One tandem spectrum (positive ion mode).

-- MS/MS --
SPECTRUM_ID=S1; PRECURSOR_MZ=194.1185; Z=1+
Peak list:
1. 194.1178, 100 [precursor]
2. 135.0443, 51 [C8H7O2+ (loss of C3H9N)]
3. 167.0704, 47
4. 95.0492, 31 [C6H7O+ (loss of C5H9NO)]
5. 91.0575, 24
6. 58.0656, 19 [C3H8N+]
7. 173.1358, 17
8. 81.0700, 15 [C6H9+]
9. 135.1170, 13 [C10H15+ (loss of CHNO2)]
10. 149.0597, 12 [C9H9O2+ (loss of C2H7N)]
11. 113.9638, 11
12. 93.0709, 6 [C7H9+]
13. 131.9746, 6
14. 133.1015, 6 [C10H13+ (loss of CH3NO2)]
15. 95.0856, 6 [C7H11+ (loss of C4H5NO2)]
16. 123.0819, 5
17. 67.0551, 5 [C5H7+]
18. 177.1298, 5
19. 107.0868, 5
20. 136.0496, 4
21. 107.0528, 4
22. 149.1345, 4
23. 149.9642, 3
24. 79.0550, 3 [C6H7+]
Interpretation: C11H16NO2+; most likely C11H15NO2 as [M+H]+. No structure assigned. (p = 0.82). Retention time: 5.1 min.

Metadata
Sample origin: Mus musculus
Instrument: Q-Exactive
Preparation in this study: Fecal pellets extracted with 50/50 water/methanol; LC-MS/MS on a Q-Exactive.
Setting: In chamber
Medium: high-fat diet
Time: collection 10
Dose: 8 weeks
Cage: 2
Genotype: LDLR knockout
Extract: 50/50 water/methanol
Material: feces
Latitude and longitude as deposited: 32.84 N, 117.26 W
Treatment: intermittent hypoxia (IHH)
Project: Mouse Fecal Metabolites
MassIVE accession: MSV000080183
